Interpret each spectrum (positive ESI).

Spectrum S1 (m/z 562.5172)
121.1020   5 C9H13+
252.2694   18 C17H34N+
253.2688   4
262.2478   4
264.2682   100 C18H34N+
265.2705   20
266.2675   3
282.2339   4
282.2754   11
283.2491   3
283.2894   7
302.2638   2
492.2516   4
494.2169   5
494.2817   30
495.2638   4
495.2915   7
531.3833   3
544.5094   3
559.4319   3
559.4875   3
560.5243   6
Result: Probably Cer 36:3;O2, C36H67NO3, as [M+H]+. This scan alone may not settle the call. Estimated probability 0.74. It comes off at 9.2 min.

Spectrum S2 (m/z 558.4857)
107.0895   3
252.2715   6
256.2563   13
264.2686   33 C18H34N+
265.2326   4
265.2650   5
266.2711   4
270.2838   6
282.2170   4
282.2802   33 C18H36NO+
283.2836   3
300.2892   32 C18H38NO2+
301.3024   5
318.2909   8 C22H38O+•
494.2867   16
520.5188   5
521.5080   3
538.5215   11
539.4763   4
539.5204   6
556.5507   6
558.4857   100 precursor
Result: Tentatively the lipid Cer 36:5;O2 (C36H63NO3, [M+H]+). Estimated probability 0.59. It comes off at 9.1 min.

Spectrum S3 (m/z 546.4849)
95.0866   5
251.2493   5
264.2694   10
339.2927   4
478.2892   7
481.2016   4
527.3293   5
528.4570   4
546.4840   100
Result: Best ion formula, uncertain: C35H64NO3+. This scan alone may not settle the call. It comes off at 9.2 min.

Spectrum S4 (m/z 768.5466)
146.9819   83
164.9922   6
184.0724   100 C5H15NO4P+
185.0786   10
337.2715   8 C21H37O3+
339.2746   5
494.2591   8
494.3014   8 C27H45NO5P+
543.5079   5
559.4648   6
560.4623   7
563.4988   17
564.5159   10
581.4472   10
582.4507   12 C30H65NO7P+
585.4767   31
586.4705   11
667.4516   5
706.4493   6
709.4791   18 C40H70O8P+
710.4907   7
768.5469   29 precursor
Result: Best ion formula, uncertain: C43H79NO8P+. Estimated probability 0.52. It comes off at 8.9 min.

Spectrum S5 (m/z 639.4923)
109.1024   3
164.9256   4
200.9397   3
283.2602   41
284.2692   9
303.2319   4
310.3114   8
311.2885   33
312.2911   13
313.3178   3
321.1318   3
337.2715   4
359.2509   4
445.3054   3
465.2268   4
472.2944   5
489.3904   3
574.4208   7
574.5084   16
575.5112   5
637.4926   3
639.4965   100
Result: Best ion formula, uncertain: C41H67O5+. This scan alone may not settle the call. It comes off at 9.6 min.

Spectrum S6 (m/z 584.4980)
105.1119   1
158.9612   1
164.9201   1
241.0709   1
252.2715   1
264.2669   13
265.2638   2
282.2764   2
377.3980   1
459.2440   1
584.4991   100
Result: Tentatively the lipid Cer 36:3;O2 (C36H67NO3, [M+Na]+). Estimated probability 0.54. It comes off at 9.1 min.

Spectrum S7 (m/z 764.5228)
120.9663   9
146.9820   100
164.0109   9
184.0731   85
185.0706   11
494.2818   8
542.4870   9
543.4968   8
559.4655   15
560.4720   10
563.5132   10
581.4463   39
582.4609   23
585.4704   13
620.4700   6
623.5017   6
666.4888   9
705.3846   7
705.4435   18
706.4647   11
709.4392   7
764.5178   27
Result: Best ion formula, uncertain: C43H75NO8P+. It comes off at 9.0 min.

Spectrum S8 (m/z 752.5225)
146.9826   33
184.0739   100 C5H15NO4P+
185.0749   4
439.2305   2
547.4735   7 C35H63O4+
548.4767   4
569.4514   15
570.4591   6
571.4691   2
693.4531   9 C39H66O8P+
694.4481   4 C38H65NO8P+
752.5236   10 precursor
Result: Best ion formula, uncertain: C42H75NO8P+. Estimated probability 0.50. It comes off at 9.1 min.

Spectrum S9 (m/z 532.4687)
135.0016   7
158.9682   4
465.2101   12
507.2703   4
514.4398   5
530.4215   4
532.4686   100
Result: Best ion formula, uncertain: C34H62NO3+. This scan alone may not settle the call. It comes off at 9.0 min.

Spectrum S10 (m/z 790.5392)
146.9822   100 C2H5NaO4P+
164.0137   7
184.0728   72
185.0714   10
226.9575   9
542.4941   35
543.4904   12
585.4778   17
607.4792   58
608.4749   16 C34H68NNaO4P+
615.4987   26
616.4933   11
645.4808   10
666.4798   33 C36H70NNaO6P+
667.4907   7
725.5410   22 C41H76NO7P+•
726.5605   9
731.4670   39 C40H69NaO8P+
732.4697   15
787.4641   7
787.5012   8
790.5322   29 precursor
Result: C43H78NNaO8P+; most likely C43H78NO8P as [M+Na]+. No structure assigned. Likely class: Glycerophospholipids. This scan alone may not settle the call. Estimated probability 0.82. It comes off at 9.1 min.

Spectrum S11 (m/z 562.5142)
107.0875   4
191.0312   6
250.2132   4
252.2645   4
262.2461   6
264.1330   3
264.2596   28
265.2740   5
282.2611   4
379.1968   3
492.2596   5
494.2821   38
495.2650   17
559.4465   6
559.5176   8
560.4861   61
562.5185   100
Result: Best ion formula, uncertain: C36H68NO3+. This scan alone may not settle the call. Some main peaks are unassigned, so the spectrum may be mixed. It comes off at 9.6 min.

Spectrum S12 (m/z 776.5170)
124.9997   2
146.9814   22
184.0728   100 C5H15NO4P+
185.0762   3
571.4686   4 C37H63O4+
593.4498   11
594.4562   4
597.4797   6
717.4515   5 C41H66O8P+
718.4574   3
721.4728   2
776.5203   5 precursor
Result: Tentatively the lipid PC 36:7 (C44H74NO8P, [M+H]+). Estimated probability 0.57. It comes off at 9.1 min.

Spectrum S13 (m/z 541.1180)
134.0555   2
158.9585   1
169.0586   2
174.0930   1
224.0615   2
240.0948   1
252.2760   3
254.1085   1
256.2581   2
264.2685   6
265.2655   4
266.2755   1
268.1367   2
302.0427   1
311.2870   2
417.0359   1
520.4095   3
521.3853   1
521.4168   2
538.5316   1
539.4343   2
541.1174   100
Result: Likely siloxane background ion. This scan alone may not settle the call. Estimated probability 0.93. It comes off at 9.3 min.

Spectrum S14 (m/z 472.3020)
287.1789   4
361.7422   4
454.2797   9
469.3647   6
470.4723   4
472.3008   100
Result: Best ion formula, uncertain: C26H43NNaO5+. This scan alone may not settle the call. It comes off at 9.5 min.

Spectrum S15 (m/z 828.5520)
146.9814   99 C2H5NaO4P+
147.9833   4
164.9926   6 C2H7NaO5P+
184.0743   12
337.2795   6
465.2358   4
495.2828   4
623.5015   19
624.5099   7
645.3224   4
645.4847   100
646.3813   4
646.4886   47
647.4786   9
765.5338   3
766.5375   4
768.5460   3
769.3268   5
769.4754   44 C43H71NaO8P+
770.4832   20 C43H72NaO8P+•
771.4758   8
828.5573   45 precursor
Result: Composition C46H80NNaO8P+; not identified further. Likely class: Glycerophospholipids. This scan alone may not settle the call. Estimated probability 0.93. It comes off at 9.2 min.

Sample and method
Source given for the study: animalia
Mass spectrometer: maXis
Preparation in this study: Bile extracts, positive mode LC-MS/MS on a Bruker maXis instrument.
Material: bile
Method: positive mode LC-MS/MS, maXis
Dataset: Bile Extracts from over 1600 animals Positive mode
